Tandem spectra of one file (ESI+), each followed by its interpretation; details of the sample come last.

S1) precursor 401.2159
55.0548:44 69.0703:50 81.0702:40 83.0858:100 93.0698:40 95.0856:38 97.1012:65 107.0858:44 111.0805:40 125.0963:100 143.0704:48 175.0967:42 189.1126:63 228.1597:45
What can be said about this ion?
Ranked ion formulas (unconfirmed): C20H33O8+ 0.74. The first would be C20H32O8 as [M+H]+. Under C20H33O8+: main product ions: 189.1126 C9H17O4+, 175.0967 C8H15O4+, 143.0704 C7H11O3+, 111.0805 C7H11O+, 107.0858 C8H11+, 97.1012 C7H13+, 95.0856 C7H11+, 93.0698 C7H9+, 83.0858 C6H11+, 81.0702 C6H9+, 69.0703 C5H9+, 55.0548 C4H7+. RT 4.4 min.

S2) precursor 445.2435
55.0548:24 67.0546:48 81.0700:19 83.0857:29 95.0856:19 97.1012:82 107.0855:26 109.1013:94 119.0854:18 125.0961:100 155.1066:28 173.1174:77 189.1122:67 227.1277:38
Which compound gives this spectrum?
C22H37O9+; most likely C22H36O9 as [M+H]+. No structure assigned. Confidence 0.72. RT 4.3 min.
Peak assignments: 227.1277 C12H19O4+; 189.1122 C9H17O4+; 173.1174 C9H17O3+; 155.1066 C9H15O2+; 119.0854 C9H11+; 109.1013 C8H13+; 107.0855 C8H11+; 97.1012 C7H13+; 95.0856 C7H11+; 83.0857 C6H11+; 81.0700 C6H9+; 67.0546 C5H7+; 55.0548 C4H7+

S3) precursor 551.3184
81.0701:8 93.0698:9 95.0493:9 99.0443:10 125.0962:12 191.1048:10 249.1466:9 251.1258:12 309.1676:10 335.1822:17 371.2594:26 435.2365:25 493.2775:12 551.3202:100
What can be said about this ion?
By mass alone: 99.0443 C5H7O2+, 95.0493 C6H7O+, 93.0698 C7H9+, 81.0701 C6H9+. RT 4.3 min.

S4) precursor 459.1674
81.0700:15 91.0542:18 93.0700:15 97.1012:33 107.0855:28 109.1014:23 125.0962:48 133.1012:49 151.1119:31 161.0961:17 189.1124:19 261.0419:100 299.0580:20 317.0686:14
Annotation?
Ranked ion formulas (unconfirmed): C21H31O9S+ 0.81. The first would be C21H30O9S as [M+H]+. Under C21H31O9S+: main product ions: 317.0686 C13H17O7S+, 299.0580 C13H15O6S+, 261.0419 C10H13O6S+, 189.1124 C9H17O4+, 161.0961 C11H13O+, 151.1119 C10H15O+, 133.1012 C10H13+, 109.1014 C8H13+, 107.0855 C8H11+, 97.1012 C7H13+, 93.0700 C7H9+, 91.0542 C7H7+, 81.0700 C6H9+. RT 4.4 min.

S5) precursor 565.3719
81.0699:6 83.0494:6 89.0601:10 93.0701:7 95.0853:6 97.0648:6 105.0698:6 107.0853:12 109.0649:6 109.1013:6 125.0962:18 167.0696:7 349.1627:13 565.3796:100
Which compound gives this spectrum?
By mass alone: 109.1013 C8H13+, 109.0649 C7H9O+, 107.0853 C8H11+, 105.0698 C8H9+, 97.0648 C6H9O+, 95.0853 C7H11+, 93.0701 C7H9+, 89.0601 C4H9O2+, 83.0494 C5H7O+, 81.0699 C6H9+. Often a marker: 89.0601 (polyethylene glycol unit); isomers are possible. RT 4.4 min.

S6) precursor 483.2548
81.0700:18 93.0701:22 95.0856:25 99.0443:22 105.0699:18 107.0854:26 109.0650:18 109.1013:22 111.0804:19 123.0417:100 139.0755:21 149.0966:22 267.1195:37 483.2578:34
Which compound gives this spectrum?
By mass alone: 149.0966 C10H13O+, 111.0804 C7H11O+, 109.1013 C8H13+, 109.0650 C7H9O+, 107.0854 C8H11+, 105.0699 C8H9+, 99.0443 C5H7O2+, 95.0856 C7H11+, 93.0701 C7H9+, 81.0700 C6H9+. RT 4.3 min.

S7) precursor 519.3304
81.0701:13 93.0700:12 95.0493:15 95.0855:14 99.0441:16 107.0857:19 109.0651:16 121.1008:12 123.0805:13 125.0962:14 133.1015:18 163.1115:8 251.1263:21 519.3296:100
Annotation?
Best ion formula, uncertain: C30H47O7+. Confidence 0.86. RT 4.4 min.
Peak assignments: 519.3296 C30H47O7+ precursor; 163.1115 C11H15O+; 133.1015 C10H13+; 121.1008 C9H13+; 109.0651 C7H9O+; 107.0857 C8H11+; 99.0441 C5H7O2+; 95.0855 C7H11+; 95.0493 C6H7O+; 93.0700 C7H9+; 81.0701 C6H9+

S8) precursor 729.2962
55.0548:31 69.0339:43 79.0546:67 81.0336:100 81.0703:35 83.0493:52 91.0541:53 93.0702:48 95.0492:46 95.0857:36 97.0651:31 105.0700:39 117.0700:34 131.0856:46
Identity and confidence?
Ranked ion formulas (unconfirmed): C34H49O17+ 0.85. The first would be C34H48O17 as [M+H]+. Under C34H49O17+: fragments: 131.0856 C10H11+, 117.0700 C9H9+, 105.0700 C8H9+, 97.0651 C6H9O+, 95.0857 C7H11+, 95.0492 C6H7O+, 93.0702 C7H9+, 91.0541 C7H7+, 83.0493 C5H7O+, 81.0703 C6H9+, 81.0336 C5H5O+, 79.0546 C6H7+, 69.0339 C4H5O+, 55.0548 C4H7+. RT 4.4 min.

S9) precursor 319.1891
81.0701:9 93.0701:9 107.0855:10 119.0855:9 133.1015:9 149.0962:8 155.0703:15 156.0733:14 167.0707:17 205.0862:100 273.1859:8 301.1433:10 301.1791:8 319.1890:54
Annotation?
Best ion formula, uncertain: C19H27O4+. This spectrum alone may not be enough to confirm it. Confidence 0.67. RT 4.4 min.
Peak assignments: 319.1890 C19H27O4+ precursor; 301.1791 C19H25O3+; 273.1859 C18H25O2+; 205.0862 C12H13O3+; 167.0707 C9H11O3+; 155.0703 C8H11O3+; 149.0962 C10H13O+; 133.1015 C10H13+; 119.0855 C9H11+; 107.0855 C8H11+; 93.0701 C7H9+; 81.0701 C6H9+

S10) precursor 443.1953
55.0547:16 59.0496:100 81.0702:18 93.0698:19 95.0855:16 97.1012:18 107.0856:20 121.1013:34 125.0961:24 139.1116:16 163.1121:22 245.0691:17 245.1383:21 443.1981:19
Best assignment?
By mass alone: 163.1121 C11H15O+, 139.1116 C9H15O+, 121.1013 C9H13+, 107.0856 C8H11+, 97.1012 C7H13+, 95.0855 C7H11+, 93.0698 C7H9+, 81.0702 C6H9+, 59.0496 C3H7O+, 55.0547 C4H7+. Ranked ion formulas (unconfirmed): C27H27N2O4+ 0.13. RT 4.4 min.

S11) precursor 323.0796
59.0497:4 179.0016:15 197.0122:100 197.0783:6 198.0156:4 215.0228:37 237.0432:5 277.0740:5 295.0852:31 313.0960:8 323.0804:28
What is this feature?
Reads as metal adduct ion. Confidence 0.71. RT 4.3 min.

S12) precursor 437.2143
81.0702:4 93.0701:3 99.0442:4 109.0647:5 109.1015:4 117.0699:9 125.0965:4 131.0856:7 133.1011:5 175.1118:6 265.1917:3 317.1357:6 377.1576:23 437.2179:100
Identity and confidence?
By mass alone: 133.1011 C10H13+, 131.0856 C10H11+, 117.0699 C9H9+, 109.1015 C8H13+, 109.0647 C7H9O+, 99.0442 C5H7O2+, 93.0701 C7H9+, 81.0702 C6H9+. Ranked ion formulas (unconfirmed): C21H34NaO8+ 0.29. RT 4.4 min.

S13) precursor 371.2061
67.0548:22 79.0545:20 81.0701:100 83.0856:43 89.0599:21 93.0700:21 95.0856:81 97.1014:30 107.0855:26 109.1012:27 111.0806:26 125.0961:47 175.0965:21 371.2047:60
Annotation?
Best ion formula, uncertain: C19H31O7+. This ion alone may not settle the call. Confidence 0.83. RT 4.3 min.
Peak assignments: 371.2047 C19H31O7+ precursor; 175.0965 C8H15O4+; 111.0806 C7H11O+; 109.1012 C8H13+; 107.0855 C8H11+; 97.1014 C7H13+; 95.0856 C7H11+; 93.0700 C7H9+; 89.0599 C4H9O2+; 83.0856 C6H11+; 81.0701 C6H9+; 79.0545 C6H7+; 67.0548 C5H7+

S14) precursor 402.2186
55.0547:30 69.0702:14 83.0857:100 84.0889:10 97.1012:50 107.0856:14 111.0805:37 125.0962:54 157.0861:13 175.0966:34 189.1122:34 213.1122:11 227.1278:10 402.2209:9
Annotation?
By mass alone: 157.0861 C8H13O3+, 111.0805 C7H11O+, 107.0856 C8H11+, 97.1012 C7H13+, 83.0857 C6H11+, 69.0702 C5H9+, 55.0547 C4H7+. RT 4.3 min.

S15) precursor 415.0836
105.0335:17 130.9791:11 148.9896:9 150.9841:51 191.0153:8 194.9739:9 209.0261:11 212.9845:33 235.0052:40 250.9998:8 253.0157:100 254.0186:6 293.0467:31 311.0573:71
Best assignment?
Probably not a sample metabolite as such: iron adduct ion, FeC17H26NO5Cl+. Confidence 0.63. RT 4.3 min.

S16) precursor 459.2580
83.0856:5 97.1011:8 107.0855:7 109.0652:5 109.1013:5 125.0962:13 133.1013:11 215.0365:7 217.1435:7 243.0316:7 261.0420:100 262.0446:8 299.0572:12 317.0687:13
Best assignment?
Best ion formula, uncertain: C23H39O9+. This scan alone may not settle the call. Some main peaks are unassigned, so the spectrum may be mixed. RT 4.4 min.

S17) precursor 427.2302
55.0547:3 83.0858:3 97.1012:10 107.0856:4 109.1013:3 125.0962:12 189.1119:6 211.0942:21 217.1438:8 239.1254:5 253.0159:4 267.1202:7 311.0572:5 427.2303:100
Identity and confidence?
Best ion formula, uncertain: C20H36NaO8+. RT 4.3 min.
Peak assignments: 427.2303 C20H36NaO8+ precursor; 267.1202 C12H20NaO5+; 239.1254 C11H20NaO4+; 217.1438 C11H21O4+; 211.0942 C9H16NaO4+; 189.1119 C9H17O4+; 109.1013 C8H13+; 107.0856 C8H11+; 97.1012 C7H13+; 83.0858 C6H11+; 55.0547 C4H7+

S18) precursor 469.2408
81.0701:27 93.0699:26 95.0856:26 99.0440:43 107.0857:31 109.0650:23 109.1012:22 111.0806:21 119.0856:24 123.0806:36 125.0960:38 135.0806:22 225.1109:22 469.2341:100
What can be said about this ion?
By mass alone: 135.0806 C9H11O+, 119.0856 C9H11+, 111.0806 C7H11O+, 109.1012 C8H13+, 109.0650 C7H9O+, 107.0857 C8H11+, 99.0440 C5H7O2+, 95.0856 C7H11+, 93.0699 C7H9+, 81.0701 C6H9+. RT 4.4 min.

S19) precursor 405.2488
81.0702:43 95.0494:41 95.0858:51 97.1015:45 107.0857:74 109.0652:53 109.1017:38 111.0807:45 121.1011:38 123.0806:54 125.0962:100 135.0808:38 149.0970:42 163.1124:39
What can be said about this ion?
C20H37O8+; most likely C20H36O8 as [M+H]+. No structure assigned. Confidence 0.79. RT 4.4 min.
Peak assignments: 163.1124 C11H15O+; 149.0970 C10H13O+; 135.0808 C9H11O+; 121.1011 C9H13+; 111.0807 C7H11O+; 109.1017 C8H13+; 109.0652 C7H9O+; 107.0857 C8H11+; 97.1015 C7H13+; 95.0858 C7H11+; 95.0494 C6H7O+; 81.0702 C6H9+

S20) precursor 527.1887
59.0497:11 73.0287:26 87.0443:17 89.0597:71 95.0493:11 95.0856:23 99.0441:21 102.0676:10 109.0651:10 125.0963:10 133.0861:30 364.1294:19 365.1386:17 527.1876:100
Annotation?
By mass alone: 133.0861 C6H13O3+, 109.0651 C7H9O+, 99.0441 C5H7O2+, 95.0856 C7H11+, 95.0493 C6H7O+, 89.0597 C4H9O2+, 87.0443 C4H7O2+, 73.0287 C3H5O2+, 59.0497 C3H7O+. Often a marker: 133.0861 (polyethylene glycol unit), 89.0597 (polyethylene glycol unit); isomers are possible. Ranked ion formulas (unconfirmed): C26H32NaO10+ 0.25; C28H31O10+ 0.24. RT 4.3 min.

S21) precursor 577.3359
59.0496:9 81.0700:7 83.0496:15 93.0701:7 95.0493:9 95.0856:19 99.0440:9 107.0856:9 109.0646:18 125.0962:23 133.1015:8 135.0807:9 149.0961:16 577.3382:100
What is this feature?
Best ion formula, uncertain: C32H49O9+. Confidence 0.59. RT 4.3 min.
Peak assignments: 577.3382 C32H49O9+ precursor; 149.0961 C10H13O+; 135.0807 C9H11O+; 133.1015 C10H13+; 109.0646 C7H9O+; 107.0856 C8H11+; 99.0440 C5H7O2+; 95.0856 C7H11+; 95.0493 C6H7O+; 93.0701 C7H9+; 83.0496 C5H7O+; 81.0700 C6H9+; 59.0496 C3H7O+

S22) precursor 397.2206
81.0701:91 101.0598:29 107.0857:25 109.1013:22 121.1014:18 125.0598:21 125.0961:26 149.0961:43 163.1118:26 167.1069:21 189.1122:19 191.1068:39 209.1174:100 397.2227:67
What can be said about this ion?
Ranked ion formulas (unconfirmed): C21H33O7+ 0.52. Under C21H33O7+: fragment formulas: 209.1174 C12H17O3+, 191.1068 C12H15O2+, 189.1122 C9H17O4+, 167.1069 C10H15O2+, 163.1118 C11H15O+, 149.0961 C10H13O+, 125.0598 C7H9O2+, 121.1014 C9H13+, 109.1013 C8H13+, 107.0857 C8H11+, 101.0598 C5H9O2+, 81.0701 C6H9+. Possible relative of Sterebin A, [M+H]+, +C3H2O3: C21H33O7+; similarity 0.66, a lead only. RT 4.4 min.

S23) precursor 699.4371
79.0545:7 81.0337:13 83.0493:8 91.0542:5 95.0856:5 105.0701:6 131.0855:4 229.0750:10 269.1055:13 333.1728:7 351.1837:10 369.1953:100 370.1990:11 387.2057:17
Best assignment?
By mass alone: 105.0701 C8H9+, 95.0856 C7H11+, 91.0542 C7H7+, 83.0493 C5H7O+, 81.0337 C5H5O+, 79.0545 C6H7+. RT 4.4 min.

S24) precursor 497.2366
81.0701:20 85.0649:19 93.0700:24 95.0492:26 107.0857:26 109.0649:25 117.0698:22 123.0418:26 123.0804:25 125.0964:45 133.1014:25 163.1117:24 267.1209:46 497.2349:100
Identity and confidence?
By mass alone: 163.1117 C11H15O+, 133.1014 C10H13+, 117.0698 C9H9+, 109.0649 C7H9O+, 107.0857 C8H11+, 95.0492 C6H7O+, 93.0700 C7H9+, 85.0649 C5H9O+, 81.0701 C6H9+. RT 4.4 min.

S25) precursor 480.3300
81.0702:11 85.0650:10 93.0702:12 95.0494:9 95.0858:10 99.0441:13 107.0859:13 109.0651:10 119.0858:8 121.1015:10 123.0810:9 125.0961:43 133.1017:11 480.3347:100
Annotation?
Best ion formula, uncertain: C27H46NO6+. Confidence 0.76. RT 4.3 min.
Peak assignments: 480.3347 C27H46NO6+ precursor; 133.1017 C10H13+; 121.1015 C9H13+; 119.0858 C9H11+; 109.0651 C7H9O+; 107.0859 C8H11+; 99.0441 C5H7O2+; 95.0858 C7H11+; 95.0494 C6H7O+; 93.0702 C7H9+; 85.0650 C5H9O+; 81.0702 C6H9+

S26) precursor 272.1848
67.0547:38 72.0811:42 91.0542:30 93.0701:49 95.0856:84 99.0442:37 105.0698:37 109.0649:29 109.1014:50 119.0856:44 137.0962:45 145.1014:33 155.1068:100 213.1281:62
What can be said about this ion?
By mass alone: 155.1068 C9H15O2+, 137.0962 C9H13O+, 109.1014 C8H13+, 109.0649 C7H9O+, 99.0442 C5H7O2+, 95.0856 C7H11+, 93.0701 C7H9+, 72.0811 C4H10N+, 67.0547 C5H7+. RT 4.4 min.

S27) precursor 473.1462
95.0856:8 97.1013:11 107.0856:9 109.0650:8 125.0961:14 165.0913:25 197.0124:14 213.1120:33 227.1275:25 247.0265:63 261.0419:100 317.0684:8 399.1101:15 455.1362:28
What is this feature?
Losses from the precursor: H2O to 455.1362. By mass alone: 165.0913 C10H13O2+, 109.0650 C7H9O+, 107.0856 C8H11+, 97.1013 C7H13+, 95.0856 C7H11+. Ranked ion formulas (unconfirmed): C20H26N4NaO6S+ 0.21. RT 4.4 min.

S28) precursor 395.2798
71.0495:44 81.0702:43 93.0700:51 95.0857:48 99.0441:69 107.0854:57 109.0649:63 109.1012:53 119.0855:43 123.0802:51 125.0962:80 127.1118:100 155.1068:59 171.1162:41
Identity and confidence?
C23H39O5+; most likely C23H38O5 as [M+H]+. No structure assigned. Confidence 0.86. RT 4.4 min.
Peak assignments: 171.1162 C13H15+; 155.1068 C9H15O2+; 127.1118 C8H15O+; 119.0855 C9H11+; 109.1012 C8H13+; 109.0649 C7H9O+; 107.0854 C8H11+; 99.0441 C5H7O2+; 95.0857 C7H11+; 93.0700 C7H9+; 81.0702 C6H9+; 71.0495 C4H7O+

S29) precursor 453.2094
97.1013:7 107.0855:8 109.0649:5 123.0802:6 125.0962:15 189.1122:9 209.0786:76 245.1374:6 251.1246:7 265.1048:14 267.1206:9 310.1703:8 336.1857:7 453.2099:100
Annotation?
C21H34NaO9+; most likely C21H34O9 as [M+Na]+. No structure assigned. Confidence 0.87. RT 4.3 min.
Peak assignments: 453.2099 C21H34NaO9+ precursor; 267.1206 C12H20NaO5+; 265.1048 C12H18NaO5+; 251.1246 C12H20NaO4+; 209.0786 C9H14NaO4+; 189.1122 C9H17O4+; 109.0649 C7H9O+; 107.0855 C8H11+; 97.1013 C7H13+

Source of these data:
Mass spectrometer: Q Exactive
Run type: blank
Method: C18 RP-UHPLC Q Exactive positive
Data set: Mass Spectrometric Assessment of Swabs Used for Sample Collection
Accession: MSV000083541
